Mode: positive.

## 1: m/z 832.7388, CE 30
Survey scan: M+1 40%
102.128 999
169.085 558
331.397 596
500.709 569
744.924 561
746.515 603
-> Ion formula probably C52H98NO6+. Retention time: 19.4 min.

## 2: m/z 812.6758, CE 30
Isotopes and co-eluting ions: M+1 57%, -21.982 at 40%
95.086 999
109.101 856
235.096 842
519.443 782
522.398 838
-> Ion formula C51H90NO6+; adduct and structure open. Class: Glycerolipids. This scan alone may not settle the call. (p = 0.96). Retention time: 19.4 min.
Peak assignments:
- 95.086 = C7H11+
- 109.101 = C8H13+
- 235.096 = C13H15O4+
- 519.443 = C36H57NO+•

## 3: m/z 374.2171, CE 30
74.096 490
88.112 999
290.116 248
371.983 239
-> Ion formula probably C18H32NO7+. This scan alone may not settle the call. (p = 0.73) The spectrum may be mixed. Retention time: 19.4 min.
Peak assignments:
- 74.096 = C4H12N+
- 88.112 = C5H14N+

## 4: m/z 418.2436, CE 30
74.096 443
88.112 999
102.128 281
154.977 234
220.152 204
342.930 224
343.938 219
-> By mass alone: 102.128 C6H16N+, 88.112 C5H14N+, 74.096 C4H12N+. Ranked ion formulas (unconfirmed): C20H36NO8+, score 0.57. The spectrum may be mixed. Retention time: 19.4 min.

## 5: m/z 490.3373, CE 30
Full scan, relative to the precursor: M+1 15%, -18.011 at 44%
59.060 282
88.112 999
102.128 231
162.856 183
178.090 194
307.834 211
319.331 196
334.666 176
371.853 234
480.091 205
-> By mass alone: 102.128 C6H16N+, 88.112 C5H14N+, 59.060 C2H7N2+. Ranked ion formulas (unconfirmed): C25H48NO8+, score 0.17. Retention time: 19.4 min.

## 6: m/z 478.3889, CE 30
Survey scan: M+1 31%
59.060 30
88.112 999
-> Ion formula probably C29H52NO4+. (p = 0.76). Retention time: 19.4 min.
Peak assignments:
- 88.112 = C5H14N+

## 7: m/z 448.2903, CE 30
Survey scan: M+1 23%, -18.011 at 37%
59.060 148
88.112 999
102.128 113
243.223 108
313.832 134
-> By mass alone: 88.112 C5H14N+, 59.060 C2H7N2+. Retention time: 19.4 min.

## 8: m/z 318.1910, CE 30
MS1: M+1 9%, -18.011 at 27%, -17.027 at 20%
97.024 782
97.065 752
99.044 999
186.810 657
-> Ion formula probably C15H28NO6+. (p = 0.54). Retention time: 19.4 min.
Peak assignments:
- 97.065 = C6H9O+
- 99.044 = C5H7O2+

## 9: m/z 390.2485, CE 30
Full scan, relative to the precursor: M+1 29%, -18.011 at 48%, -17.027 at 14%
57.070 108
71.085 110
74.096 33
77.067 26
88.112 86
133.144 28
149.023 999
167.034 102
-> By mass alone: 88.112 C5H14N+, 71.085 C5H11+, 57.070 C4H9+. Retention time: 19.4 min.

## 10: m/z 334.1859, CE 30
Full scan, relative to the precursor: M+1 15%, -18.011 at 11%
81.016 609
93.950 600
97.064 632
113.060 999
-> Ion formula probably C15H28NO7+. This scan alone may not settle the call. (p = 0.87). Retention time: 19.4 min.
Peak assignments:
- 97.064 = C6H9O+
- 113.060 = C6H9O2+

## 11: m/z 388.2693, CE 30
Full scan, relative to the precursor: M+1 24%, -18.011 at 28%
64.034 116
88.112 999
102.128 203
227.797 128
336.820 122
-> Ion formula probably C20H38NO6+. This scan alone may not settle the call. (p = 0.82). Retention time: 19.4 min.
Peak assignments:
- 88.112 = C5H14N+
- 102.128 = C6H16N+
Possible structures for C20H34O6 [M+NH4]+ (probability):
- TXB2, CCCCCC(O)C=CC1OC(O)CC(O)C1CC=CCCCC(=O)O 0.10
- other 0.90

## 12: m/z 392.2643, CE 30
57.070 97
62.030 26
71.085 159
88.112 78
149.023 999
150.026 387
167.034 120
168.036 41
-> Ion formula probably C19H38NO7+. Another ion of the same compound would help confirm this. (p = 0.81) The spectrum may be mixed. Retention time: 19.4 min.
Peak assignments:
- 57.070 = C4H9+
- 71.085 = C5H11+
- 88.112 = C5H14N+
- 149.023 = C8H5O3+
- 167.034 = C8H7O4+

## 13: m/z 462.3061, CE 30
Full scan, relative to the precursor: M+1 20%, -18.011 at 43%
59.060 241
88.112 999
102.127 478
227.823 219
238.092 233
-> By mass alone: 102.127 C6H16N+, 88.112 C5H14N+, 59.060 C2H7N2+. Retention time: 19.4 min.

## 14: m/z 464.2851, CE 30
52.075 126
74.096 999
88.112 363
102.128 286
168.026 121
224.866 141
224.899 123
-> Ranked ion formulas (unconfirmed): C22H42NO9+, score 0.74. Under C22H42NO9+: assigned ions: 102.128 C6H16N+, 88.112 C5H14N+, 74.096 C4H12N+. The spectrum may be mixed. Retention time: 19.4 min.

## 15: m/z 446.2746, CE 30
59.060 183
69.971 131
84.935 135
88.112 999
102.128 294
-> By mass alone: 102.128 C6H16N+, 88.112 C5H14N+, 59.060 C2H7N2+. The spectrum may be mixed. Retention time: 19.4 min.

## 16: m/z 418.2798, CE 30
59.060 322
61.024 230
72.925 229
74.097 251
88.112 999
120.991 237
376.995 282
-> Ion formula probably C21H40NO7+. This scan alone may not settle the call. The spectrum may be mixed. Retention time: 19.4 min.

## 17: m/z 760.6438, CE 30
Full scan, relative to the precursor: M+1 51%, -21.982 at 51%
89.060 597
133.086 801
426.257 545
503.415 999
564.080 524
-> Ion formula probably C47H86NO6+. This scan alone may not settle the call. Retention time: 19.4 min.

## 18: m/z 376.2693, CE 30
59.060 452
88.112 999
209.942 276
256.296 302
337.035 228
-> Ion formula probably C19H38NO6+. This scan alone may not settle the call. Some main peaks are unassigned, so the spectrum may be mixed. The spectrum may be mixed. Retention time: 19.4 min.

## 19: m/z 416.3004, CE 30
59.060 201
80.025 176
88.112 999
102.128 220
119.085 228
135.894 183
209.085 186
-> Ion formula probably C22H42NO6+. This scan alone may not settle the call. (p = 0.79) The spectrum may be mixed. Retention time: 19.4 min.
Peak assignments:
- 80.025 = C5H4O+•
- 88.112 = C5H14N+
- 102.128 = C6H16N+
- 119.085 = C9H11+

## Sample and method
Sample origin: Caenorhabditis elegans
Acquired on: Thermo Orbitrap ID-X Tribrid
Method: positive mode lipidomics, C18
Material: whole worms (day 1 adults)
Genotype: osm-8(dr170) mutant
Time: day 1 adult
Medium: NGM plates with OP50, 51 mM NaCl
This injection: sample source: C.Elegans tissue
Study: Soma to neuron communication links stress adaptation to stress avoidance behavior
